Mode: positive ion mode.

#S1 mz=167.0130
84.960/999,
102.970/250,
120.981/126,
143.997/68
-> Likely inorganic or metal-containing ion. RT 196 s.

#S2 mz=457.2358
70.066/90 C4H8N+,
72.081/70 C4H10N+,
84.081/81 C5H10N+,
86.097/331 C5H12N+,
105.131/34,
107.049/205 C7H7O+,
110.072/49,
116.071/56 C5H10NO2+,
125.108/190 C7H13N2+,
126.091/693 C7H12NO+,
130.087/158 C6H12NO2+,
132.102/36,
143.118/204 C7H15N2O+,
144.102/733 C7H14NO2+,
206.118/999 C12H16NO2+,
207.122/39,
209.095/40,
211.206/37,
291.170/411 C16H23N2O3+ (C9H10O3 lost),
292.155/62 C16H22NO4+ (C9H11NO2 lost),
309.181/456 C16H25N2O4+ (C9H8O2 lost),
457.236/396 precursor
-> Best ion formula, uncertain: C25H33N2O6+. RT 199 s.
Chance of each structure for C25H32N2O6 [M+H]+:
- O=C(O)CCCN(CCCNC(=O)CCc1ccc(O)cc1)C(=O)CCc1ccc(O)cc1 (in silico), p=0.12
- other, p=0.88

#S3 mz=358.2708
86.097/999 C5H12N+,
199.181/465 C11H23N2O+ (C7H13NO3 lost),
227.176/175 C12H23N2O2+ (C6H13NO2 lost),
245.186/65 C12H25N2O3+ (C6H11NO lost)
-> C18H36N3O4+; most likely C18H35N3O4 as [M+H]+. No structure assigned. RT 194 s.
Chance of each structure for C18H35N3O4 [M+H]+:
- Leu-leu-leu, CC(C)CC(N)C(=O)NC(CC(C)C)C(=O)NC(CC(C)C)C(=O)O, p=0.15
- Ile-Ile-Ile, CCC(C)C(N)C(=O)NC(C(=O)NC(C(=O)O)C(C)CC)C(C)CC, p=0.04
- other, p=0.81

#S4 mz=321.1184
81.070/218 C6H9+,
83.049/138 C5H7O+,
84.081/165 C5H10N+,
86.097/197 C5H12N+,
93.070/330 C7H9+,
95.085/141 C7H11+,
107.086/82 C8H11+,
108.081/135 C7H10N+,
121.101/213 C9H13+,
123.117/135,
164.046/159 C7H6N3O2+ (C7H11NO3 lost),
168.102/162 C9H14NO2+ (C5H3N3O3 lost),
180.040/163 C7H6N3O3+ (C7H11NO2 lost),
196.096/364 C10H14NO3+ (C4H3N3O2 lost),
208.035/118 C8H6N3O4+ (C6H11NO lost),
256.181/127,
257.105/97,
257.129/151,
258.112/82,
275.114/999 C13H15N4O3+ (CH2O2 lost),
304.120/114,
321.119/400 precursor
-> C14H17N4O5+; most likely C14H16N4O5 as [M+H]+. No structure assigned. Class: Carboxylic acids and derivatives. A better scan would help confirm this. RT 197 s.

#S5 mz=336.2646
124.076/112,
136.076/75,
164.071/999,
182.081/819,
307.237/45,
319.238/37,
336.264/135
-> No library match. No confident formula. Low-mass fragments fit 136.076 C8H10NO+, 124.076 C7H10NO+. RT 197 s.

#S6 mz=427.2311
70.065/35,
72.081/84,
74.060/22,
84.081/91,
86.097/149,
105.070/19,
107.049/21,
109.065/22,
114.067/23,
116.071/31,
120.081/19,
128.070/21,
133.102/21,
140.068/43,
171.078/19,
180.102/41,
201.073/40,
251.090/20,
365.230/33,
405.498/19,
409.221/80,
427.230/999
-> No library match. Ranked ion formulas (unconfirmed): C21H32N4NaO4+, score 0.13. Losses from the precursor: H2O to 409.221. Low-mass fragments fit 133.102 C10H13+, 120.081 C8H10N+, 116.071 C5H10NO2+, 109.065 C7H9O+, 105.070 C8H9+, 86.097 C5H12N+, 84.081 C5H10N+, 74.060 C3H8NO+, 72.081 C4H10N+, 70.065 C4H8N+. Commonly read as 86.097 (leucine or isoleucine immonium), 84.081 (lysine or pipecolate immonium), 70.065 (proline immonium), though other structures fit. RT 194 s.

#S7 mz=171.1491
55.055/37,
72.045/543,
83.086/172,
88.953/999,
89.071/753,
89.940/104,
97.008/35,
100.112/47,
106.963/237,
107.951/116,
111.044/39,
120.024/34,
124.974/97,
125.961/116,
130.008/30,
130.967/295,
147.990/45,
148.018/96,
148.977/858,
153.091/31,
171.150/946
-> C9H19N2O+; most likely C9H18N2O as [M+H]+. No structure assigned. Much of the strong signal is not assigned to this ion. RT 198 s.

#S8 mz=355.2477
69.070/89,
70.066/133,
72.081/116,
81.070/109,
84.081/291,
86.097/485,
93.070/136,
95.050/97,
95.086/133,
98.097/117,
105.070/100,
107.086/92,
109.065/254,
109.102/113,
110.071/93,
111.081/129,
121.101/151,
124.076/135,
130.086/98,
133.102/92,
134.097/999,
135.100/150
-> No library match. No confident formula. Low-mass fragments fit 134.097 C9H12N+, 133.102 C10H13+, 124.076 C7H10NO+, 121.101 C9H13+, 111.081 C7H11O+, 109.102 C8H13+, 109.065 C7H9O+, 107.086 C8H11+, 105.070 C8H9+, 98.097 C6H12N+, 95.086 C7H11+, 95.050 C6H7O+, 93.070 C7H9+, 86.097 C5H12N+, 84.081 C5H10N+, 81.070 C6H9+, 72.081 C4H10N+, 70.066 C4H8N+, 69.070 C5H9+. Commonly read as 86.097 (leucine or isoleucine immonium), 84.081 (lysine or pipecolate immonium), though other structures fit. RT 195 s.

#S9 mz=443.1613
57.070/118 C4H9+,
70.066/123 C4H8N+,
72.081/596 C4H10N+,
84.081/121 C5H10N+,
85.065/96 C5H9O+,
86.097/699 C5H12N+,
97.076/52 C5H9N2+,
99.056/53 C4H7N2O+,
114.103/321,
120.081/60 C8H10N+,
131.129/167,
136.076/52 C8H10NO+,
142.086/148 C7H12NO2+,
159.059/176 C6H11N2OS+,
185.165/261 C10H21N2O+,
199.181/62 C11H23N2O+,
213.160/210 C11H21N2O2+,
225.091/62,
231.170/94 C11H23N2O3+,
243.116/58,
261.127/501 C11H21N2O3S+ (C5H11O5P lost),
345.185/999 C16H29N2O4S+ (H3PO4 lost)
-> C16H32N2O8PS+; most likely C16H31N2O8PS as [M+H]+. No structure assigned. Class: Carboxylic acids and derivatives. RT 194 s.

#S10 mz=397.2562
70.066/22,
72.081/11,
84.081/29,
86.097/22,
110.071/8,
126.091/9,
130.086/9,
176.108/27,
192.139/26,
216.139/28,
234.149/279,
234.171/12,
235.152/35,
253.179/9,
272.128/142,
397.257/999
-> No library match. No confident formula. Low-mass fragments fit 86.097 C5H12N+, 84.081 C5H10N+, 70.066 C4H8N+. RT 197 s.

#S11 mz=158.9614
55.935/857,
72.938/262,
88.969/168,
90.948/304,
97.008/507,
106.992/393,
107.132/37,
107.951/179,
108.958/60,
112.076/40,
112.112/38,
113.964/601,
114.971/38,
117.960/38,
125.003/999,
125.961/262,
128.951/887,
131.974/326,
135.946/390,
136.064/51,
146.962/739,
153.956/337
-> Likely inorganic or metal-containing ion. RT 199 s.

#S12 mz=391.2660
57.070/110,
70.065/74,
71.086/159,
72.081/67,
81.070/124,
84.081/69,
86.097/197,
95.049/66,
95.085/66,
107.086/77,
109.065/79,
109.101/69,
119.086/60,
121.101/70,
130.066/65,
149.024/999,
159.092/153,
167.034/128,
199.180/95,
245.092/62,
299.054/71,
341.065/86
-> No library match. No confident formula. Low-mass fragments fit 159.092 C10H11N2+, 130.066 C9H8N+, 121.101 C9H13+, 119.086 C9H11+, 109.101 C8H13+, 109.065 C7H9O+, 107.086 C8H11+, 95.085 C7H11+, 95.049 C6H7O+, 86.097 C5H12N+, 84.081 C5H10N+, 81.070 C6H9+, 72.081 C4H10N+, 71.086 C5H11+, 70.065 C4H8N+, 57.070 C4H9+. Commonly read as 159.092 (tryptophan immonium), 86.097 (leucine or isoleucine immonium), though other structures fit. RT 194 s.

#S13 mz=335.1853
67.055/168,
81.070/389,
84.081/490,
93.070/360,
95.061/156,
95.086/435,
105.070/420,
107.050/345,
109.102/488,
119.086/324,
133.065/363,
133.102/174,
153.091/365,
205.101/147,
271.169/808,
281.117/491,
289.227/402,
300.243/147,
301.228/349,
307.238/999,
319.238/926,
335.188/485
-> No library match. No confident formula. Losses from the precursor: CH2O2 + H2O to 271.169. Low-mass fragments fit 133.102 C10H13+, 119.086 C9H11+, 109.102 C8H13+, 107.050 C7H7O+, 105.070 C8H9+, 95.086 C7H11+, 95.061 C5H7N2+, 93.070 C7H9+, 84.081 C5H10N+, 81.070 C6H9+, 67.055 C5H7+. Commonly read as 84.081 (lysine or pipecolate immonium), though other structures fit. RT 196 s.

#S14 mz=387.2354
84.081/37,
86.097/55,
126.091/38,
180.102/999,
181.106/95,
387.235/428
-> Best ion formula, uncertain: C18H36NaO7+. Another ion of the same compound would help confirm this. Much of the strong signal is not assigned to this ion. RT 195 s.

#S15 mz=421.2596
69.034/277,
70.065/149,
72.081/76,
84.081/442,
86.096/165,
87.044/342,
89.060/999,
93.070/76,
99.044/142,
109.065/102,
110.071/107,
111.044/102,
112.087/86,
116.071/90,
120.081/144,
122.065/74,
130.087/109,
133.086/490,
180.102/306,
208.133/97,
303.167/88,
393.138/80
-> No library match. No confident formula. Low-mass fragments fit 133.086 C6H13O3+, 130.087 C6H12NO2+, 120.081 C8H10N+, 116.071 C5H10NO2+, 112.087 C5H10N3+, 110.071 C5H8N3+, 109.065 C7H9O+, 99.044 C5H7O2+, 93.070 C7H9+, 89.060 C4H9O2+, 87.044 C4H7O2+, 86.096 C5H12N+, 84.081 C5H10N+, 72.081 C4H10N+, 70.065 C4H8N+, 69.034 C4H5O+. Commonly read as 133.086 (polyethylene glycol unit), 89.060 (polyethylene glycol unit), 86.096 (leucine or isoleucine immonium), though other structures fit. RT 197 s.
